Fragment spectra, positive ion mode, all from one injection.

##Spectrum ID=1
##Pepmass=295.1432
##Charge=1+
69.0698  21
72.0807  29
81.0697  27
93.0697  20
95.0853  29
109.1009  27
140.0703  77 <C7H10NO2+>
154.0647  103 <C11H8N+>
196.1117  999 <C14H14N+>
197.1185  216 <C14H15N+•>
198.1258  21
239.0809  56 <C14H11N2O2+>
277.2158  41
295.1431  506 <C18H19N2O2+ (precursor)>
$$$$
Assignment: Likely formula C18H18N2O2 ([M+H]+, ion C18H19N2O2+). It comes off at 283 s.

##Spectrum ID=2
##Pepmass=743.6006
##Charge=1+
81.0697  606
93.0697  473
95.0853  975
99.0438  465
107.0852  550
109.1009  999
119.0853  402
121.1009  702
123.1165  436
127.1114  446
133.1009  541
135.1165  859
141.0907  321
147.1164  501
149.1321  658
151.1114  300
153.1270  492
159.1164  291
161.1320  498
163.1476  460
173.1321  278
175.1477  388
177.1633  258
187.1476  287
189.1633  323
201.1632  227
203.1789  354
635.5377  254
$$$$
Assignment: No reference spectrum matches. Candidate ion formulas, none certain: C43H83O9+ (100% of fragment height). If right, neutral C43H82O9, [M+H]+. If C43H83O9+: assigned ions: 203.1789 C15H23+, 201.1632 C15H21+, 189.1633 C14H21+, 187.1476 C14H19+, 177.1633 C13H21+, 175.1477 C13H19+, 173.1321 C13H17+, 163.1476 C12H19+, 161.1320 C12H17+, 159.1164 C12H15+, 153.1270 C10H17O+, 151.1114 C10H15O+, 149.1321 C11H17+, 147.1164 C11H15+, 141.0907 C8H13O2+, 135.1165 C10H15+, 133.1009 C10H13+, 127.1114 C8H15O+, 119.0853 C9H11+, 109.1009 C8H13+, 107.0852 C8H11+, 99.0438 C5H7O2+, 95.0853 C7H11+, 93.0697 C7H9+, 81.0697 C6H9+. It comes off at 285 s.

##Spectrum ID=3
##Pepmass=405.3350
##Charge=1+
69.0698  82 <C5H9+>
81.0697  190 <C6H9+>
85.0646  105 <C5H9O+>
93.0697  107 <C7H9+>
95.0853  183 <C7H11+>
105.0697  89 <C8H9+>
107.0853  121 <C8H11+>
109.1010  182 <C8H13+>
119.0853  102 <C9H11+>
121.1009  112
123.1166  84
127.1115  89 <C8H15O+>
133.1008  85 <C10H13+>
135.1165  135 <C10H15+>
145.1009  105 <C11H13+>
147.1166  69 <C11H15+>
149.1323  79 <C11H17+>
153.1271  112 <C10H17O+>
159.1164  81 <C12H15+>
161.1322  87 <C12H17+>
177.0882  70
229.1945  71 <C17H25+>
275.0906  128
293.1013  999
294.1047  115
369.3138  79 <C26H41O+>
387.3235  113 <C26H43O2+>
405.3354  215 <C26H45O3+ (precursor)>
$$$$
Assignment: Composition C26H45O3+; not identified further. It comes off at 285 s.

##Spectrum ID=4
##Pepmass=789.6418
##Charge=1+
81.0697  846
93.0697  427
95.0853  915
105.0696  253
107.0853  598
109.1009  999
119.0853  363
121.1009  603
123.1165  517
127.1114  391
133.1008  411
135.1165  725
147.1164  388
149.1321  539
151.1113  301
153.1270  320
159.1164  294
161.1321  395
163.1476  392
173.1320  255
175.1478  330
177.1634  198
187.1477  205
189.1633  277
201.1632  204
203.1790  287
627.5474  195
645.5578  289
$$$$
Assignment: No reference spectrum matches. No confident formula. Fragments with one fitting formula: 173.1320 C13H17+, 163.1476 C12H19+, 161.1321 C12H17+, 159.1164 C12H15+, 153.1270 C10H17O+, 151.1113 C10H15O+, 149.1321 C11H17+, 147.1164 C11H15+, 135.1165 C10H15+, 133.1008 C10H13+, 127.1114 C8H15O+, 119.0853 C9H11+, 109.1009 C8H13+, 107.0853 C8H11+, 105.0696 C8H9+, 95.0853 C7H11+, 93.0697 C7H9+, 81.0697 C6H9+. It comes off at 286 s.

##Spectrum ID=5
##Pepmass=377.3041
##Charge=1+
69.0698  250 <C5H9+>
71.0490  255 <C4H7O+>
81.0697  662 <C6H9+>
83.0853  258 <C6H11+>
93.0697  361 <C7H9+>
95.0853  945 <C7H11+>
107.0853  503 <C8H11+>
109.1010  859 <C8H13+>
119.0853  237 <C9H11+>
121.1009  410
123.1165  502
127.1115  387 <C8H15O+>
133.1009  265 <C10H13+>
135.1165  631 <C10H15+>
145.1008  199 <C11H13+>
147.1165  250 <C11H15+>
149.1322  301 <C11H17+>
153.1270  356 <C10H17O+>
159.1164  183 <C12H15+>
163.1477  226 <C12H19+>
175.1476  238 <C13H19+>
233.1320  186
236.1552  999
237.1607  196
251.1427  282
277.0941  402
341.2831  240 <C24H37O+>
359.2921  342
$$$$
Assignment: Composition C24H41O3+; not identified further. It comes off at 286 s.

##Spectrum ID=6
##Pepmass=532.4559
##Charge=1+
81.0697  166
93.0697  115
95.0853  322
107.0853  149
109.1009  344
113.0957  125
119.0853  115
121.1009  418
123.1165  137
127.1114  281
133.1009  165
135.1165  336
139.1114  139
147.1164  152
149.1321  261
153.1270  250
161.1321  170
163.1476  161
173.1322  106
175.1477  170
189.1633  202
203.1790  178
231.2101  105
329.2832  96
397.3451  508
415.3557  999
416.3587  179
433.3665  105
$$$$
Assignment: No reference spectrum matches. Candidate ion formulas, none certain: C30H62NO6+ (89% of fragment height). If right, neutral C30H58O6, [M+NH4]+. If C30H62NO6+: main product ions: 433.3665 C28H49O3+, 415.3557 C28H47O2+, 231.2101 C17H27+, 203.1790 C15H23+, 189.1633 C14H21+, 175.1477 C13H19+, 173.1322 C13H17+, 163.1476 C12H19+, 161.1321 C12H17+, 153.1270 C10H17O+, 149.1321 C11H17+, 147.1164 C11H15+, 139.1114 C9H15O+, 135.1165 C10H15+, 133.1009 C10H13+, 127.1114 C8H15O+, 119.0853 C9H11+, 113.0957 C7H13O+, 109.1009 C8H13+, 107.0853 C8H11+, 95.0853 C7H11+, 93.0697 C7H9+, 81.0697 C6H9+. It comes off at 287 s.

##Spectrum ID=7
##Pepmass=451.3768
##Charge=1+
71.0490  202 <C4H7O+>
81.0697  549 <C6H9+>
93.0697  356 <C7H9+>
95.0853  792 <C7H11+>
105.0696  196 <C8H9+>
107.0853  462 <C8H11+>
109.1009  815 <C8H13+>
113.0958  261 <C7H13O+>
119.0853  376 <C9H11+>
121.1009  999
123.1165  317
127.1114  471 <C8H15O+>
133.1009  446 <C10H13+>
135.1165  807 <C10H15+>
139.1114  247 <C9H15O+>
147.1164  390 <C11H15+>
149.1321  564 <C11H17+>
153.1270  446 <C10H17O+>
159.1165  199 <C12H15+>
161.1320  400 <C12H17+>
163.1477  360 <C12H19+>
173.1321  214 <C13H17+>
175.1477  329 <C13H19+>
187.1478  212 <C14H19+>
189.1633  377 <C14H21+>
203.1791  324 <C15H23+>
397.3455  442 <C28H45O+>
415.3555  246 <C28H47O2+>
$$$$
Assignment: Likely formula C28H50O4 ([M+H]+, ion C28H51O4+). It comes off at 288 s.

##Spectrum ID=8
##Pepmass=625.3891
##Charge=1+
68.0498  28
69.0698  21
86.0962  616 <C5H12N+>
153.1382  65 <C9H17N2+>
157.1331  94 <C8H17N2O+>
181.1331  729 <C10H17N2O+>
182.1366  33
185.1281  129 <C9H17N2O2+>
197.1280  56 <C10H17N2O2+>
209.1279  999 <C11H17N2O2+>
210.1312  56
215.1385  91 <C10H19N2O3+>
268.1651  88 <C13H22N3O3+>
285.1841  36
286.1746  51 <C13H24N3O4+>
294.2169  65 <C16H28N3O2+>
301.1790  88 <C19H25O3+>
302.1818  25
322.2115  669 <C17H28N3O3+>
323.2146  63
381.2487  81
393.2482  401
394.2518  41
506.3320  32
569.3015  68
589.3688  188 <C30H49N6O6+>
590.3734  29
607.3787  41 <C30H51N6O7+>
$$$$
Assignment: Tentative composition C30H53N6O8+. It comes off at 289 s.

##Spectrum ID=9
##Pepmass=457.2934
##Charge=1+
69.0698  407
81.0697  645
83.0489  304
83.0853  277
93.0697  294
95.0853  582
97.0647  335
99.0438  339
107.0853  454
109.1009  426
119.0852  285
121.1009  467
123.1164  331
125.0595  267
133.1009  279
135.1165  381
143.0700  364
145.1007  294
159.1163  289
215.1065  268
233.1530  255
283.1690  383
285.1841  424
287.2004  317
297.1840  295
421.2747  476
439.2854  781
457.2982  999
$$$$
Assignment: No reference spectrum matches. No confident formula. Fragments with one fitting formula: 159.1163 C12H15+, 145.1007 C11H13+, 143.0700 C7H11O3+, 135.1165 C10H15+, 133.1009 C10H13+, 125.0595 C7H9O2+, 119.0852 C9H11+, 109.1009 C8H13+, 107.0853 C8H11+, 99.0438 C5H7O2+, 97.0647 C6H9O+, 95.0853 C7H11+, 93.0697 C7H9+, 83.0853 C6H11+, 83.0489 C5H7O+, 81.0697 C6H9+, 69.0698 C5H9+. It comes off at 290 s.

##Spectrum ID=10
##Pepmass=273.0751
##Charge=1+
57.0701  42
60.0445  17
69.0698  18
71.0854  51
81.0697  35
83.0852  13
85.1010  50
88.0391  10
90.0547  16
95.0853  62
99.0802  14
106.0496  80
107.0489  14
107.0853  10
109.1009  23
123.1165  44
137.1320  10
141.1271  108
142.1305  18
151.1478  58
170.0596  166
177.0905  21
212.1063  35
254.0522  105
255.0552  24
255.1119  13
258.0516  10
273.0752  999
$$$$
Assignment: Composition C15H13O5+; not identified further. A better scan would help confirm this. It comes off at 290 s.

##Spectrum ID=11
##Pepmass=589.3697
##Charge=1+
68.0493  60 <C4H6N+>
70.0650  30
86.0962  778 <C5H12N+>
87.0995  20
153.1382  95 <C9H17N2+>
157.1332  128 <C8H17N2O+>
181.1331  984 <C10H17N2O+>
182.1367  58
185.1281  97 <C9H17N2O2+>
197.1281  97 <C10H17N2O2+>
209.1279  999 <C11H17N2O2+>
210.1313  60
268.1649  142 <C13H22N3O3+>
294.2168  51 <C16H28N3O2+>
322.2115  488 <C17H28N3O3+>
323.2146  53
381.2482  77 <C19H33N4O4+>
393.2484  135 <C20H33N4O4+>
427.2813  29
589.3720  30 <C30H49N6O6+ (precursor)>
$$$$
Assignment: Tentative composition C30H49N6O6+. It comes off at 291 s.

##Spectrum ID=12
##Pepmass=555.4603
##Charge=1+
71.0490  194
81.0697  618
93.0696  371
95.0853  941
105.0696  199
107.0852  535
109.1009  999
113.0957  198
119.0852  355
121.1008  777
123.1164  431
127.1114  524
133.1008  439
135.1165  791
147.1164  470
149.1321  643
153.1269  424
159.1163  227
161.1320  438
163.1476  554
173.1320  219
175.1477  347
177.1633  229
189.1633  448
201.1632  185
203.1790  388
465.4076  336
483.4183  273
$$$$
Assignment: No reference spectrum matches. Candidate ion formulas, none certain: C33H63O6+ (100% of fragment height). If right, neutral C33H62O6, [M+H]+. If C33H63O6+: peaks explained: 483.4183 C33H55O2+, 465.4076 C33H53O+, 203.1790 C15H23+, 201.1632 C15H21+, 189.1633 C14H21+, 177.1633 C13H21+, 175.1477 C13H19+, 173.1320 C13H17+, 163.1476 C12H19+, 161.1320 C12H17+, 159.1163 C12H15+, 153.1269 C10H17O+, 149.1321 C11H17+, 147.1164 C11H15+, 135.1165 C10H15+, 133.1008 C10H13+, 127.1114 C8H15O+, 119.0852 C9H11+, 113.0957 C7H13O+, 109.1009 C8H13+, 107.0852 C8H11+, 105.0696 C8H9+, 95.0853 C7H11+, 93.0696 C7H9+, 81.0697 C6H9+, 71.0490 C4H7O+. It comes off at 291 s.

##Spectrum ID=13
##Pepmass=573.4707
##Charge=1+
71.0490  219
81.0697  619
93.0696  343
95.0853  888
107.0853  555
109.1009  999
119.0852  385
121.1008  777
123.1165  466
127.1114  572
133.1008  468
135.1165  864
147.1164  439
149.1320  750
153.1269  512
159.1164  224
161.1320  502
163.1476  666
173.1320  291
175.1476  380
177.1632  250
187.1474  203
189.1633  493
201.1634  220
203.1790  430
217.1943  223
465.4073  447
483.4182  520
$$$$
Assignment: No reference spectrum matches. Candidate ion formulas, none certain: C33H65O7+ (96% of fragment height). If right, neutral C33H64O7, [M+H]+. If C33H65O7+: main product ions: 483.4182 C33H55O2+, 217.1943 C16H25+, 203.1790 C15H23+, 201.1634 C15H21+, 189.1633 C14H21+, 187.1474 C14H19+, 177.1632 C13H21+, 175.1476 C13H19+, 173.1320 C13H17+, 163.1476 C12H19+, 161.1320 C12H17+, 159.1164 C12H15+, 153.1269 C10H17O+, 149.1320 C11H17+, 147.1164 C11H15+, 135.1165 C10H15+, 133.1008 C10H13+, 127.1114 C8H15O+, 119.0852 C9H11+, 109.1009 C8H13+, 107.0853 C8H11+, 95.0853 C7H11+, 93.0696 C7H9+, 81.0697 C6H9+, 71.0490 C4H7O+. It comes off at 292 s.

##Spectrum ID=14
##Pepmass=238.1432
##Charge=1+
57.0700  76 <C4H9+>
69.0698  91 <C5H9+>
73.0646  84 <C4H9O+>
81.0697  64 <C6H9+>
83.0853  334 <C6H11+>
95.0852  142 <C7H11+>
97.0645  69 <C6H9O+>
97.1009  59 <C7H13+>
107.0852  66 <C8H11+>
109.0645  57 <C7H9O+>
109.1009  86 <C8H13+>
111.0801  105 <C7H11O+>
121.1008  48
123.1164  57
137.0594  91 <C8H9O2+>
137.0957  37
139.0386  31
149.1320  126 <C11H17+>
153.0905  64 <C9H13O2+>
167.1425  978 <C11H19O+>
168.1460  49
178.1221  999 <C11H16NO+>
179.1256  60
181.0854  35
194.0933  76
197.0803  352
198.1119  594 <C10H16NO3+>
238.1430  972 <C13H20NO3+ (precursor)>
$$$$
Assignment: Tentative composition C13H20NO3+. It comes off at 292 s.

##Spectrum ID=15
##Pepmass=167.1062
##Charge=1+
55.0544  35 <C4H7+>
67.0542  52 <C5H7+>
69.0698  56 <C5H9+>
79.0540  177 <C6H7+>
81.0697  101 <C6H9+>
83.0489  25 <C5H7O+>
83.0853  40 <C6H11+>
84.9595  221
93.0696  144 <C7H9+>
95.0853  53 <C7H11+>
97.0104  40
97.0645  93 <C6H9O+>
102.9700  57
107.0853  126 <C8H11+>
109.1009  49 <C8H13+>
111.0438  87 <C6H7O2+>
111.0801  51 <C7H11O+>
120.9805  28
121.0645  39 <C8H9O+>
121.1008  241
123.0800  36 <C8H11O+>
125.0594  203 <C7H9O2+>
131.0852  43 <C10H11+>
139.1114  33 <C9H15O+>
143.9964  33
149.0595  26
149.0957  98 <C10H13O+>
167.1062  999 <C10H15O2+ (precursor)>
$$$$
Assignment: Likely formula C10H14O2 ([M+H]+, ion C10H15O2+). It comes off at 293 s.

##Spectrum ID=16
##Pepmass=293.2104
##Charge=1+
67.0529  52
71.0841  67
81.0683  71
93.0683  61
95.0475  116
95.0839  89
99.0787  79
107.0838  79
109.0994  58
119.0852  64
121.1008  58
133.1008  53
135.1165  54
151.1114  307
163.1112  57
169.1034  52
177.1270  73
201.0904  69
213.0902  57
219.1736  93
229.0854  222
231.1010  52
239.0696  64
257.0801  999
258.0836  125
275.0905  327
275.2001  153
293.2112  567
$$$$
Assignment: Composition C18H29O3+; not identified further. A better scan would help confirm this. Some main peaks are unassigned, so the spectrum may be mixed. It comes off at 295 s.

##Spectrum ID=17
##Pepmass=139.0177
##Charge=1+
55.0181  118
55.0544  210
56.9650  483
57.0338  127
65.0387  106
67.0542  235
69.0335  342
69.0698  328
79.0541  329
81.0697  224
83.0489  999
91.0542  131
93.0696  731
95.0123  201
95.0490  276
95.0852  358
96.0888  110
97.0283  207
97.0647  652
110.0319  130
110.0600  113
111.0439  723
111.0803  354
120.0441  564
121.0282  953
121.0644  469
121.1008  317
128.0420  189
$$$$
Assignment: Likely calcium adduct ion: CaC4H7N2O+. A better scan would help confirm this. It comes off at 297 s.

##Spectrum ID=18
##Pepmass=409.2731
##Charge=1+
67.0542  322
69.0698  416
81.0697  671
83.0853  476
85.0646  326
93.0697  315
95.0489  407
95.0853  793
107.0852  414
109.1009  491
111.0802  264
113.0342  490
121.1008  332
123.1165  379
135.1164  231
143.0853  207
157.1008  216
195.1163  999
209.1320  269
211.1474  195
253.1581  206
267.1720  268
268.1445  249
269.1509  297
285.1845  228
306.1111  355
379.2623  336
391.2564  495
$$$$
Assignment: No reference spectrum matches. Candidate ion formulas, none certain: C27H37O3+ (77% of fragment height). If C27H37O3+: peaks explained: 379.2623 C26H35O2+, 285.1845 C19H25O2+, 253.1581 C18H21O+, 211.1474 C16H19+, 209.1320 C16H17+, 195.1163 C15H15+, 157.1008 C12H13+, 143.0853 C11H11+, 135.1164 C10H15+, 111.0802 C7H11O+, 109.1009 C8H13+, 107.0852 C8H11+, 95.0853 C7H11+, 95.0489 C6H7O+, 93.0697 C7H9+, 85.0646 C5H9O+, 83.0853 C6H11+, 81.0697 C6H9+, 69.0698 C5H9+, 67.0542 C5H7+. Losses from the precursor: CH2O to 379.2623. It comes off at 298 s.

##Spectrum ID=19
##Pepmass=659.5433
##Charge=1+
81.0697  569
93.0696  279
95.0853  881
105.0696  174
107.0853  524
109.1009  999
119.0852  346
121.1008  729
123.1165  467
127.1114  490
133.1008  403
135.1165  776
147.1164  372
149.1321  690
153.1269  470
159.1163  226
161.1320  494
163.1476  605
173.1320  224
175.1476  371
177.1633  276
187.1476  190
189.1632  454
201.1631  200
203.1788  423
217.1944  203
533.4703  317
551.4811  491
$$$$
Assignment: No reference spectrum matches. Candidate ion formulas, none certain: C38H75O8+ (91% of fragment height). If right, neutral C38H74O8, [M+H]+. If C38H75O8+: peaks explained: 217.1944 C16H25+, 203.1788 C15H23+, 201.1631 C15H21+, 189.1632 C14H21+, 187.1476 C14H19+, 177.1633 C13H21+, 175.1476 C13H19+, 173.1320 C13H17+, 163.1476 C12H19+, 161.1320 C12H17+, 159.1163 C12H15+, 153.1269 C10H17O+, 149.1321 C11H17+, 147.1164 C11H15+, 135.1165 C10H15+, 133.1008 C10H13+, 127.1114 C8H15O+, 119.0852 C9H11+, 109.1009 C8H13+, 107.0853 C8H11+, 105.0696 C8H9+, 95.0853 C7H11+, 93.0696 C7H9+, 81.0697 C6H9+. It comes off at 298 s.

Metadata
Organism or sample type: Alternaria
Instrument: Q Exactive
Time: 3 weeks
Extract: ethyl acetate
Material: fungal culture extract
Method: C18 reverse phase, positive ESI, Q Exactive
Data set: Chemical and Genetic Fungal Diversity
